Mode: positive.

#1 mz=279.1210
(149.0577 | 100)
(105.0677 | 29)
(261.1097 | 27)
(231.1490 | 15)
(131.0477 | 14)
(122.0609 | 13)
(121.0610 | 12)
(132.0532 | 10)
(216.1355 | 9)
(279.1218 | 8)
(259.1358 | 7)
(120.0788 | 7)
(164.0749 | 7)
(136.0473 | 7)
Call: Losses from the precursor: H2O to 261.1097. No formula scored well. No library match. Elutes at 3.7 min.

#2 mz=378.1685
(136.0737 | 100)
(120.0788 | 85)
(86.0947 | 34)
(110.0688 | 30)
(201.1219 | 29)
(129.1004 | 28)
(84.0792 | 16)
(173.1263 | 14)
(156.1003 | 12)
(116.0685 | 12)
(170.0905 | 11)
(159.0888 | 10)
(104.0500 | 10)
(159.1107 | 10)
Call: Small ions: 116.0685 C5H10NO2+, 86.0947 C5H12N+, 84.0792 C5H10N+. Possible markers: 86.0947 (leucine or isoleucine immonium), 84.0792 (lysine or pipecolate immonium). Formula candidates: C15H28N3O6S+ 0.11. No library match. Elutes at 2.5 min.

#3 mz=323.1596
(164.0687 | 100) C9H10NO2+
(136.0736 | 49) C8H10NO+
(124.0737 | 15) C7H10NO+
(182.0795 | 15) C9H12NO3+
(165.0723 | 7)
(137.0770 | 4)
(126.0895 | 3)
(122.0583 | 3)
(120.0780 | 3)
(84.0792 | 2)
(96.0798 | 2)
(138.0900 | 2)
(110.0688 | 2)
(180.0997 | 2)
Call: Best ion formula, uncertain: C16H23N2O5+. Elutes at 2.9 min.

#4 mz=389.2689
(355.2621 | 100)
(147.1149 | 71) C11H15+
(327.2664 | 58) C23H35O+
(161.1303 | 57) C12H17+
(309.2567 | 56) C23H33+
(337.2520 | 53)
(215.1765 | 49) C16H23+
(159.1142 | 46) C12H15+
(145.0981 | 45) C11H13+
(199.1466 | 39) C15H19+
(133.0990 | 36) C10H13+
(201.1612 | 36) C15H21+
(119.0833 | 32) C9H11+
(135.1143 | 31) C10H15+
Call: The ion is C24H37O4+. Class: Steroids and steroid derivatives. Elutes at 4.7 min.
Chance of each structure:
3,12-Diketocholanic acid, CC(CCC(=O)O)C1CCC2C3CCC4CC(=O)CCC4(C)C3CC(=O)C12C as [M+H]+: 0.06
3-alpha-7-beta-12-keto, CC(CCC(=O)O)C1CCC2C3C(O)CC4CC(O)CCC4(C)C3CC(=O)C12C as [M+H-H2O]+: 0.05
something else: 0.89

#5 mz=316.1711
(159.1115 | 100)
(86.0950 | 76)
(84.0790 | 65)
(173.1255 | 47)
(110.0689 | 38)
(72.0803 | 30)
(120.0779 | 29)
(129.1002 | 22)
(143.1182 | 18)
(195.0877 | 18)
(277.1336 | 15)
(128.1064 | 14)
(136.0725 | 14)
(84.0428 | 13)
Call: Small ions: 86.0950 C5H12N+, 84.0790 C5H10N+, 72.0803 C4H10N+. Possible markers: 86.0950 (leucine or isoleucine immonium), 84.0790 (lysine or pipecolate immonium). No formula scored well. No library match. Elutes at 2.1 min.

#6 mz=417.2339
(86.0947 | 100) C5H12N+
(129.1007 | 43) C6H13N2O+
(143.1155 | 36) C7H15N2O+
(201.1223 | 31) C9H17N2O3+
(136.0732 | 29) C8H10NO+
(110.0696 | 29) C5H8N3+
(159.0771 | 28)
(215.1381 | 26)
(141.0637 | 26) C6H9N2O2+
(173.1264 | 23) C8H17N2O2+
(116.0696 | 21) C5H10NO2+
(120.0790 | 21)
(187.1063 | 20) C8H15N2O3+
(157.1318 | 20) C8H17N2O+
Call: C18H33N4O7+; most likely C18H32N4O7 as [M+H]+. No structure assigned. Elutes at 2.5 min.

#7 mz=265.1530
(120.0789 | 100)
(72.0794 | 37) C4H10N+
(166.0834 | 17) C9H12NO2+
(121.0819 | 15)
(84.0795 | 11) C5H10N+
(103.0529 | 10) C8H7+
(104.0515 | 8)
(110.0692 | 8)
(107.0473 | 7) C7H7O+
(146.0586 | 7) C9H8NO+
(122.0707 | 7)
(149.1071 | 7) C9H13N2+
(180.0980 | 7) C10H14NO2+
(129.1001 | 5) C6H13N2O+
Call: C14H21N2O3+; most likely C14H20N2O3 as [M+H]+. No structure assigned. Class: Carboxylic acids and derivatives. A better scan would help confirm this. Elutes at 2.9 min.
Chance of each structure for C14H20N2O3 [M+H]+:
Valylphenylalanine, CC(C)C(N)C(=O)NC(Cc1ccccc1)C(=O)O: 0.17
something else: 0.83

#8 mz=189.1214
(84.0789 | 100) C5H10N+
(72.0796 | 49) C4H10N+
(86.0947 | 40) C5H12N+
(144.0783 | 24)
(100.0739 | 20) C5H10NO+
(142.1205 | 18)
(142.0854 | 17) C7H12NO2+
(160.1093 | 17)
(128.0675 | 17) C6H10NO2+
(130.0841 | 12) C6H12NO2+
(132.0773 | 12)
(120.0805 | 12)
(158.0931 | 11)
(144.1366 | 10)
Call: Best ion formula, uncertain: C8H17N2O3+. Elutes at 0.4 min.
Chance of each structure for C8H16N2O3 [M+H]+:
N-alpha-acetyllysine, CC(=O)NC(CCCCN)C(=O)O: 0.11
Ala-Val, CC(N)C(=O)NC(C(=O)O)C(C)C: 0.06
something else: 0.83

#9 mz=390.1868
(102.0532 | 100) C4H8NO2+
(231.0955 | 82) C9H15N2O5+
(84.0427 | 80) C4H6NO+
(167.0790 | 62) C8H11N2O2+
(197.1283 | 61)
(132.0995 | 61) C6H14NO2+
(86.0947 | 59) C5H12N+
(243.1306 | 40) C11H19N2O4+
(195.0747 | 37) C9H11N2O3+
(129.0636 | 34) C5H9N2O2+
(213.0850 | 29) C9H13N2O4+
(129.0991 | 22) C6H13N2O+
(241.0796 | 21) C10H13N2O5+
(141.0639 | 20) C6H9N2O2+
Call: Best ion formula, uncertain: C16H28N3O8+. Elutes at 1.0 min.
Chance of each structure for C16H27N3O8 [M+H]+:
Glu-Glu-Leu, CC(C)CC(NC(=O)C(CCC(=O)O)NC(=O)C(N)CCC(=O)O)C(=O)O: 0.08
Glu-Glu-Ile, CCC(C)C(NC(=O)C(CCC(=O)O)NC(=O)C(N)CCC(=O)O)C(=O)O: 0.05
something else: 0.87

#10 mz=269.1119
(134.0947 | 100) C9H12N+
(178.0844 | 67) C10H12NO2+
(205.0956 | 22) C11H13N2O2+
(135.0954 | 14)
(136.0733 | 14) C8H10NO+
(161.1053 | 10) C10H13N2+
(179.0884 | 8)
(160.0764 | 8)
(84.0784 | 8) C5H10N+
(110.0678 | 8)
(120.0794 | 7)
(162.0914 | 6) C10H12NO+
(132.0791 | 5) C9H10N+
(130.0808 | 4)
Call: C12H17N2O5+; most likely C12H16N2O5 as [M+H]+. No structure assigned. Elutes at 1.8 min.
Chance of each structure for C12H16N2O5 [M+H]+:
NC(CCCCn1c(C=O)ccc1C(=O)O)C(=O)O (in silico): 0.19
something else: 0.81

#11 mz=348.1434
(287.1382 | 100)
(224.1258 | 91) C12H18NO3+
(180.1009 | 88) C10H14NO2+
(348.1461 | 46)
(222.1083 | 43) C12H16NO3+
(162.0884 | 37) C10H12NO+
(166.0840 | 36) C9H12NO2+
(270.1085 | 35) C16H16NO3+
(224.0924 | 32)
(182.1168 | 28) C10H16NO2+
(214.1051 | 26) C10H16NO4+
(246.1119 | 26) C14H16NO3+
(93.0682 | 24) C7H9+
(288.1228 | 23) C16H18NO4+
Call: Best ion formula, uncertain: C18H22NO6+. Elutes at 3.6 min.

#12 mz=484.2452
(359.1593 | 100)
(331.1649 | 31)
(180.0997 | 24) C10H14NO2+
(360.1629 | 22)
(152.0684 | 13) C8H10NO2+
(166.0845 | 12) C9H12NO2+
(271.1423 | 10)
(194.0789 | 10) C10H12NO3+
(168.0986 | 8) C9H14NO2+
(299.1381 | 7) C17H19N2O3+
(383.3487 | 6)
(332.1667 | 6)
(358.1543 | 5)
(341.1478 | 4)
Call: Best ion formula, uncertain: C26H34N3O6+. Elutes at 3.9 min.

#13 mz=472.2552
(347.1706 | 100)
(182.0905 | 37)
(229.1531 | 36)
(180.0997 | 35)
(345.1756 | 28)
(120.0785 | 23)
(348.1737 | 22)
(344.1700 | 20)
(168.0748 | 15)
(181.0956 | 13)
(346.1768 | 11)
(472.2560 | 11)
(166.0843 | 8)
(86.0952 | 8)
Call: Small ions: 86.0952 C5H12N+. No formula scored well. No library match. Elutes at 3.4 min.

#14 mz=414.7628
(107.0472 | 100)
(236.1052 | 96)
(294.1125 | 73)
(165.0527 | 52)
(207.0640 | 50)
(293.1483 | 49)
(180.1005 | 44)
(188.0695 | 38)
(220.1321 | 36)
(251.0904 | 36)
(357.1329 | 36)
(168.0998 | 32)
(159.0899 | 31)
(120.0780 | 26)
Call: No formula scored well. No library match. Elutes at 3.4 min.

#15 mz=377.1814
(159.0894 | 100) C10H11N2+
(260.1376 | 48) C14H18N3O2+
(132.0788 | 40) C9H10N+
(129.0644 | 37) C5H9N2O2+
(120.0772 | 37)
(187.0833 | 31) C11H11N2O+
(136.0739 | 29) C8H10NO+
(110.0690 | 25) C5H8N3+
(116.0685 | 21) C5H10NO2+
(259.1040 | 20) C14H15N2O3+
(144.0775 | 17) C10H10N+
(130.0637 | 16) C9H8N+
(129.0995 | 15) C6H13N2O+
(158.0831 | 15)
Call: [M+H]+ of C18H24N4O5; a weak lead is CC(NC(=O)C(Cc1c[nH]c2ccccc12)NC(=O)C(N)C(C)O)C(=O)O or something close to it. Elutes at 1.8 min.
Chance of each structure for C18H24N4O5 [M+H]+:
CC(NC(=O)C(Cc1c[nH]c2ccccc12)NC(=O)C(N)C(C)O)C(=O)O: 0.41
something else: 0.59

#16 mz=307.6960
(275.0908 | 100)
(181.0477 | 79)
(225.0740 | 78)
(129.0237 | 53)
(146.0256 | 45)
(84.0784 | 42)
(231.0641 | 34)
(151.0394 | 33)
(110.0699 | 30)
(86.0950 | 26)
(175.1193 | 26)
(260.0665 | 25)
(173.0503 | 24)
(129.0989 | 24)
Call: Small ions: 86.0950 C5H12N+, 84.0784 C5H10N+. Possible markers: 86.0950 (leucine or isoleucine immonium), 84.0784 (lysine or pipecolate immonium). No formula scored well. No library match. Elutes at 2.1 min.

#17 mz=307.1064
(261.1009 | 100) C17H13N2O+
(307.1062 | 25) C18H15N2O3+ (precursor)
(262.1040 | 19)
(123.0417 | 14) C7H7O2+
(180.1001 | 13)
(136.0742 | 5) C8H10NO+
(164.0681 | 4) C9H10NO2+
(146.0587 | 4) C9H8NO+
(142.0620 | 3)
(138.0893 | 3)
(188.0692 | 3)
(263.1075 | 2)
(167.0587 | 2)
(174.0646 | 2)
Call: C18H15N2O3+; most likely C18H14N2O3 as [M+H]+. No structure assigned. Elutes at 3.1 min.

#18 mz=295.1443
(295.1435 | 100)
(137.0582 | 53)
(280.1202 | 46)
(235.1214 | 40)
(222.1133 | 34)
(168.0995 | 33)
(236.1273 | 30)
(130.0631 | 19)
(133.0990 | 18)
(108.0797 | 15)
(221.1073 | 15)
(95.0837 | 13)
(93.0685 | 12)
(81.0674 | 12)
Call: Losses from the precursor: C2H4O2 to 235.1214. Formula candidates: C18H19N2O2+ 0.78. The first would be C18H18N2O2 as [M+H]+. Under C18H19N2O2+: peaks explained: 235.1214 C16H15N2+, 221.1073 C15H13N2+, 168.0995 C9H14NO2+, 137.0582 C8H9O2+, 133.0990 C10H13+, 130.0631 C9H8N+, 108.0797 C7H10N+, 95.0837 C7H11+, 93.0685 C7H9+, 81.0674 C6H9+. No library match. Elutes at 4.3 min.

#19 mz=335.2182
(123.0407 | 100) C5H8NaO2+
(86.0939 | 100)
(133.0984 | 91)
(109.0990 | 85)
(278.2484 | 81)
(139.1092 | 80)
(95.0846 | 79) C7H11+
(83.0467 | 56)
(171.1147 | 46) C13H15+
(135.1120 | 45)
(131.0821 | 44)
(173.1316 | 42) C13H17+
(121.0986 | 41)
(215.1773 | 40) C16H23+
Call: Best ion formula, uncertain: C18H32NaO4+. Another ion of the same compound would help confirm this. Elutes at 4.9 min.

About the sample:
Source: Homo sapiens
Instrument: maXis
This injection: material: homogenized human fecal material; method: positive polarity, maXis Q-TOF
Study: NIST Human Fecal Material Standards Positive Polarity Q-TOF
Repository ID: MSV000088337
